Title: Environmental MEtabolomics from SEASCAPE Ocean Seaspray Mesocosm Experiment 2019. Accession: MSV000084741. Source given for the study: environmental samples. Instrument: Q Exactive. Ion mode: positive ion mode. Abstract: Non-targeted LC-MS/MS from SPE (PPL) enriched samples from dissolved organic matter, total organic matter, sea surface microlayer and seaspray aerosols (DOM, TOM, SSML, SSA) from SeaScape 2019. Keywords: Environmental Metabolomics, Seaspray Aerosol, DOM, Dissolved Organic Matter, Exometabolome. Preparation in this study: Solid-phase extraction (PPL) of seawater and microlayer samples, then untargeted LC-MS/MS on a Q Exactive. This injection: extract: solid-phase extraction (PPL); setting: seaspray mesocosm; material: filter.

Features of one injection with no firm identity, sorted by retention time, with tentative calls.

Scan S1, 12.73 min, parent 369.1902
109.1013|179 C8H13+
127.1110|107 C8H15O+
149.0233|403 C8H5O3+
167.0332|133 C8H7O4+
173.0944|78
189.0543|214 C11H9O3+
207.0660|186
253.1065|1000 C13H17O5+
293.1381|818 C16H21O5+
327.0781|462
ID: C19H29O7+; most likely C19H28O7 as [M+H]+. No structure assigned. Estimated probability 0.81.

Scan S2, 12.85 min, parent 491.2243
129.0520|224 C4H10NaO3+
269.0775|63 C14H14NaO4+
375.1408|837 C18H24NaO7+
403.1722|24
491.2238|1000 precursor
ID: Best ion formula, uncertain: C24H36NaO9+. Estimated probability 0.89.

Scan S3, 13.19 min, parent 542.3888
59.0489|409 C3H7O+
85.0640|27
101.0589|30
103.0750|148 C5H11O2+
117.0904|57 C6H13O2+
131.0699|1000 C6H11O3+
ID: C26H56NO10+; most likely C26H52O10 as [M+NH4]+. No structure assigned. Estimated probability 0.86.

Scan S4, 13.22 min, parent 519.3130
447.2926|1000 C21H44NaO8+
448.2960|225
449.2982|28
519.3136|551 precursor
ID: C24H48NaO10+; most likely C24H48O10 as [M+Na]+. No structure assigned. Likely class: Carboxylic acids and derivatives. Estimated probability 0.85.
Structure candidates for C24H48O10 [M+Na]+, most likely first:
  CC(O)COC(C)COC(C)COC(C)COC(C)COC(C)COC(C)COCCC(=O)O 0.22
  CC(O)COC(C)COC(C)COC(C)COC(C)COC(C)COC(C)COC(C)C(=O)O (in silico) 0.04
  CCCCCCCOCCOCCOCCOCCOCCOCCOCCOCCC(=O)O 0.03
  CC(CO)OCC(C)OCC(C)OCC(C)OCC(C)OCC(C)OCC(C)OCCC(=O)O (in silico) 0.03
  other 0.68

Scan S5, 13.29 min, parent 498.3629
57.0332|61 C3H5O+
59.0488|1000 C3H7O+
69.0692|35
75.0434|36
97.0644|155 C6H9O+
99.0795|43 C6H11O+
115.0751|564 C6H11O2+
117.0907|511 C6H13O2+
131.0702|70 C6H11O3+
175.1333|48 C9H19O3+
ID: C24H52NO9+; most likely C24H48O9 as [M+NH4]+. No structure assigned. Likely class: Organooxygen compounds. Estimated probability 0.87.

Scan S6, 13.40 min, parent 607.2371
149.0232|858 C8H5O3+
189.0545|604 C11H9O3+
193.0494|761 C10H9O4+
207.0649|106 C11H11O4+
233.0807|151 C13H13O4+
255.0861|506 C12H15O6+
273.0760|87 C15H13O5+
295.1174|1000 C15H19O6+
341.0652|183
385.0916|137
ID: Best ion formula, uncertain: C28H40NaO13+. This scan alone may not settle the call. Estimated probability 0.69.

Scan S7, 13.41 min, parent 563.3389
331.2078|15 C15H32NaO6+
371.2036|31 C17H32NaO7+
389.2507|14 C18H38NaO7+
429.2444|24 C20H38NaO8+
447.2934|24 C23H43O8+
487.2860|11 C23H44NaO9+
505.3343|205 C24H50NaO9+
506.3377|54
507.3405|8
563.3393|1000 precursor
ID: C26H52NaO11+; most likely C26H52O11 as [M+Na]+. No structure assigned. Estimated probability 0.81.
Structure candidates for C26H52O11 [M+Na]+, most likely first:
  CC(O)COC(C)COC(C)COC(C)COC(C)COC(C)COC(C)COC(C)COCC(=O)O (in silico) 0.09
  CC(CO)OCC(C)OCC(C)OCC(C)OCC(C)OCC(C)OCC(C)OCC(C)OCC(=O)O (in silico) 0.06
  other 0.85

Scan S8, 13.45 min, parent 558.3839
59.0489|344 C3H7O+
77.0595|32
117.0544|1000 C5H9O3+
117.0905|30
135.0651|31
279.0924|153
280.0964|154
ID: Best ion formula, uncertain: C26H56NO11+. Estimated probability 0.51.

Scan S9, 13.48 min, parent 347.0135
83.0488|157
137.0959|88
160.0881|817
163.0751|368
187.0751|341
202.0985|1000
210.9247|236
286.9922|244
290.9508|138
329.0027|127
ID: Losses from the precursor: H2O to 329.0027, C4H8 to 290.9508, C2H4O2 to 286.9922. Small ions: 137.0959 C9H13O+, 83.0488 C5H7O+.

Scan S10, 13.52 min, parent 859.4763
86.0960|1000 C5H12N+
159.1124|176 C7H15N2O2+
244.1270|81
254.1129|199 C11H16N3O4+
272.1233|131 C11H18N3O5+
288.1185|239 C11H18N3O6+
298.1031|392 C12H16N3O6+
316.1133|372 C12H18N3O7+
339.2026|78
411.1856|150
ID: Best ion formula, uncertain: C38H67N8O14+. Estimated probability 0.68.

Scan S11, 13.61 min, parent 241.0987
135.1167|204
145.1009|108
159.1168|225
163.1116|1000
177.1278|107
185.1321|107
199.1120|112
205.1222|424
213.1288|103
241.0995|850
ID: Formula candidates: C13H18ClO2+, score 0.40. Losses from the precursor: HCl to 205.1222. Small ions: 163.1116 C11H15O+, 159.1168 C12H15+, 145.1009 C11H13+, 135.1167 C10H15+.

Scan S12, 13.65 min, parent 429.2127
120.0805|1000 C8H10N+
143.0812|135 C6H11N2O2+
214.1223|80 C14H16NO+
242.1172|30
259.1436|29
ID: Best ion formula, uncertain: C22H29N4O5+. Estimated probability 0.78.

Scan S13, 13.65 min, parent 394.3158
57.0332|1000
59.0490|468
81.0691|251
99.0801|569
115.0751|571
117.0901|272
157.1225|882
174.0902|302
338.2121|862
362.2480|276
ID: Small ions: 115.0751 C6H11O2+, 99.0801 C6H11O+, 59.0490 C3H7O+, 57.0332 C3H5O+.

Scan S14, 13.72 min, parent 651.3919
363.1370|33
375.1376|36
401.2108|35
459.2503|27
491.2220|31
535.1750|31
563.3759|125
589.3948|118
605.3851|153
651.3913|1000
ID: Losses from the precursor: CH2O2 to 605.3851.

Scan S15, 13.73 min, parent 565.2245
149.0230|65 C8H5O3+
217.0856|56 C13H13O3+
227.0524|135 C8H12NaO6+
245.0631|124 C8H14NaO7+
253.1065|117 C13H17O5+
321.1693|341 C18H25O5+
431.1671|374 C21H28NaO8+
433.1477|69
479.1509|76 C21H28NaO11+
565.2246|1000 precursor
ID: C26H38NaO12+; most likely C26H38O12 as [M+Na]+. No structure assigned. Estimated probability 0.87.

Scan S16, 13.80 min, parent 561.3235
155.0314|20 C5H8NaO4+
329.1913|15
371.2045|24 C17H32NaO7+
387.2381|18 C20H35O7+
429.2386|16
445.1445|14
445.2772|24 C21H42NaO8+
503.3184|262 C24H48NaO9+
504.3228|33
561.3232|1000 precursor
ID: C26H50NaO11+; most likely C26H50O11 as [M+Na]+. No structure assigned. Estimated probability 0.74.

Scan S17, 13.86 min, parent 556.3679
59.0488|379 C3H7O+
77.0592|32
97.0637|30
115.0749|102 C6H11O2+
117.0543|1000 C5H9O3+
117.0902|32
131.0699|94 C6H11O3+
135.0645|28
157.0844|23
ID: C26H54NO11+; most likely C26H50O11 as [M+NH4]+. No structure assigned. Estimated probability 0.82.

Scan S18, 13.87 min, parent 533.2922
389.2503|418 C18H38NaO7+
461.2714|1000 C21H42NaO9+
533.2885|247 precursor
ID: Best ion formula, uncertain: C24H46NaO11+. This scan alone may not settle the call. Estimated probability 0.73.

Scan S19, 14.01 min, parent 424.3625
69.0696|36
83.0853|45 C6H11+
89.0593|448
97.1008|92 C7H13+
107.0698|80 C4H11O3+
111.1165|130 C8H15+
133.0857|473
151.0961|100 C6H15O4+
177.1120|83
195.1224|1000 C8H19O5+
ID: C22H50NO6+; most likely C22H46O6 as [M+NH4]+. No structure assigned. Estimated probability 0.91.
Structure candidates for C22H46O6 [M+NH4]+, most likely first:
  CCCCCCCCCCCCC(O)COCCOCCOCCOCCO 0.30
  OCCCCCCCCCCCCCCOCCOCCOCCOCCO (in silico) 0.04
  other 0.66

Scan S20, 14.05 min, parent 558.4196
57.0332|88 C3H5O+
59.0488|1000 C3H7O+
115.0749|100 C6H11O2+
117.0906|693 C6H13O2+
149.0229|341 C8H5O3+
189.0547|205 C11H9O3+
193.0487|130 C10H9O4+
214.1036|116
363.1601|290
368.2023|230
ID: [M+NH4]+ of C27H56O10, probably PPG (9), CC(O)COC(C)COC(C)COC(C)COC(C)COC(C)COC(C)COC(C)COC(C)CO. Likely class: Organooxygen compounds. Estimated probability 0.83.
Structure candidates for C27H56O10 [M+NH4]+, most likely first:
  PPG (9), CC(O)COC(C)COC(C)COC(C)COC(C)COC(C)COC(C)COC(C)COC(C)CO 0.83
  other 0.17

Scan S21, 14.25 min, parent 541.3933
57.0329|41 C3H5O+
59.0489|1000 C3H7O+
73.0641|62 C4H9O+
115.0741|52
117.0906|342 C6H13O2+
131.0697|100 C6H11O3+
211.2112|31
496.3031|27
503.3110|50
504.3169|64
ID: [M+H]+ of C27H56O10, probably PPG (9), CC(O)COC(C)COC(C)COC(C)COC(C)COC(C)COC(C)COC(C)COC(C)CO. Likely class: Organooxygen compounds. Estimated probability 0.80.
Structure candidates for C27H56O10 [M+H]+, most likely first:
  PPG (9), CC(O)COC(C)COC(C)COC(C)COC(C)COC(C)COC(C)COC(C)COC(C)CO 0.80
  other 0.20

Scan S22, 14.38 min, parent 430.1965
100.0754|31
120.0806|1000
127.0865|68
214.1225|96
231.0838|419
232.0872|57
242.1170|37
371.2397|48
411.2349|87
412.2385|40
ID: Small ions: 127.0865 C6H11N2O+, 120.0806 C8H10N+. Possible markers: 120.0806 (phenylalanine immonium).

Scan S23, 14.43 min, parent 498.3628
87.0437|99 C4H7O2+
89.0594|1000 C4H9O2+
103.0387|306 C4H7O3+
131.0701|125 C6H11O3+
133.0857|927 C6H13O3+
163.1480|200 C12H19+
177.1119|205 C8H17O4+
196.1330|115 C11H18NO2+
225.1846|252 C14H25O2+
283.1748|165 C12H27O7+
ID: C24H52NO9+; most likely C24H48O9 as [M+NH4]+. No structure assigned. Estimated probability 0.84.

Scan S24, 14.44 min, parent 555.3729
59.0489|769 C3H7O+
85.0643|36
103.0751|186 C5H11O2+
117.0909|66 C6H13O2+
131.0700|1000 C6H11O3+
149.0229|60 C8H5O3+
193.0498|71 C10H9O4+
207.0639|27
217.0855|44 C13H13O3+
351.1776|36
ID: C27H55O11+; most likely C27H54O11 as [M+H]+. No structure assigned. Estimated probability 0.82.
Structure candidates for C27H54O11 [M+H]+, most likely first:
  CC(O)COC(C)COC(C)COC(C)COC(C)COC(C)COC(C)COC(C)COC(C)C(=O)O (in silico) 0.13
  CC(O)COC(C)COC(C)COC(C)COC(C)COC(C)COC(C)COC(C)COCCC(=O)O 0.08
  CC(O)COC(C)COC(C)COC(C)C(=O)OC(C)COC(C)COC(C)COC(C)COC(C)CO 0.06
  other 0.73

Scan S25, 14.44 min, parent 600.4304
59.0489|444 C3H7O+
85.0646|23
101.0592|27
103.0750|173 C5H11O2+
115.0753|21
117.0907|77 C6H13O2+
131.0700|1000 C6H11O3+
149.0233|28
193.0495|24
ID: C29H62NO11+; most likely C29H58O11 as [M+NH4]+. No structure assigned. Estimated probability 0.77.

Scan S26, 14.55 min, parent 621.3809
331.2075|13
371.2042|38 C17H32NaO7+
389.2518|16 C20H37O7+
429.2442|39 C20H38NaO8+
447.2975|12
487.2854|28
505.3368|33 C26H49O9+
563.3757|197 C27H56NaO10+
564.3788|53
621.3812|1000 precursor
ID: Best ion formula, uncertain: C29H58NaO12+. Estimated probability 0.69.
Structure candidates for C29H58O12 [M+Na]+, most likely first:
  CC(O)COC(C)COC(C)COC(C)COC(C)COC(C)COC(C)COC(C)COC(C)COCC(=O)O (in silico) 0.09
  CC(CO)OCC(C)OCC(C)OCC(C)OCC(C)OCC(C)OCC(C)OCC(C)OCC(C)OCC(=O)O (in silico) 0.05
  other 0.86

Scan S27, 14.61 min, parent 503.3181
261.1304|38
319.1359|1000 C12H24NaO8+
320.1392|106
427.3025|25
445.3133|20
485.3079|621 C24H46NaO8+
486.3111|147
503.3186|394 precursor
ID: C24H48NaO9+; most likely C24H48O9 as [M+Na]+. No structure assigned. Estimated probability 0.83.

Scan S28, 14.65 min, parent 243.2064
57.0696|54 C4H9+
70.0285|67 C3H4NO+
114.0547|1000 C5H8NO2+
156.1382|159 C9H18NO+
183.1162|27
201.1276|22
225.1278|20
226.0810|125
243.2081|57 precursor
ID: Tentatively N,N-dibutylmorpholine-4-carboxamide, CCCCN(CCCC)C(=O)N1CCOCC1 (C13H26N2O2, [M+H]+). Likely class: Oxazinanes. Estimated probability 0.52.
Structure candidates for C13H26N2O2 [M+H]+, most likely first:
  N,N-dibutylmorpholine-4-carboxamide, CCCCN(CCCC)C(=O)N1CCOCC1 0.52
  other 0.48

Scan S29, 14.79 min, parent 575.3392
445.2778|21
503.3186|1000 C24H48NaO9+
504.3220|191
575.3394|436 precursor
ID: Best ion formula, uncertain: C27H52NaO11+. Another ion of the same compound would help confirm this. Estimated probability 0.74.

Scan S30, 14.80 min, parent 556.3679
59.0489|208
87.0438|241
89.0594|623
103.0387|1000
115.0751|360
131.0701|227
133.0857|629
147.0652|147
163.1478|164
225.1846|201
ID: Formula candidates: C26H54NO11+, score 0.52. Top candidate: [M+NH4]+ of C26H50O11. Assuming C26H54NO11+: fragments: 225.1846 C14H25O2+, 163.1478 C12H19+, 147.0652 C6H11O4+, 133.0857 C6H13O3+, 131.0701 C6H11O3+, 115.0751 C6H11O2+, 103.0387 C4H7O3+, 89.0594 C4H9O2+, 87.0438 C4H7O2+, 59.0489 C3H7O+.

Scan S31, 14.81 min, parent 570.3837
59.0489|404 C3H7O+
85.0646|21
89.0594|21
97.0644|32
103.0386|24
103.0751|165 C5H11O2+
115.0751|95 C6H11O2+
117.0908|49 C6H13O2+
131.0701|1000 C6H11O3+
133.0860|25
ID: Best ion formula, uncertain: C27H56NO11+. Estimated probability 0.76.

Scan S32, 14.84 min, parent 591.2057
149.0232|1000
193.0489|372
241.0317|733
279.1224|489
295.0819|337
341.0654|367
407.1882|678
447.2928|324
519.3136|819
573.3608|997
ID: Ion formula C29H35O13+; adduct and structure open. Another ion of the same compound would help confirm this.

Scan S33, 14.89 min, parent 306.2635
56.9192|66
60.0805|61 C3H10N+
73.0645|1000 C4H9O+
89.8919|65
91.9514|66
173.1314|71
212.1738|75
246.1281|80
260.9750|82
288.1962|73
ID: Best ion formula, uncertain: C16H36NO4+. Estimated probability 0.85.

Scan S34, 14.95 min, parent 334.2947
55.0540|58 C4H7+
73.0645|1000 C4H9O+
134.1233|29
145.1215|35
182.8392|54
228.2108|30
237.8223|45
264.1284|30
276.8739|33
292.0799|81
ID: Ion formula C18H40NO4+; adduct and structure open. This scan alone may not settle the call. Estimated probability 0.97.
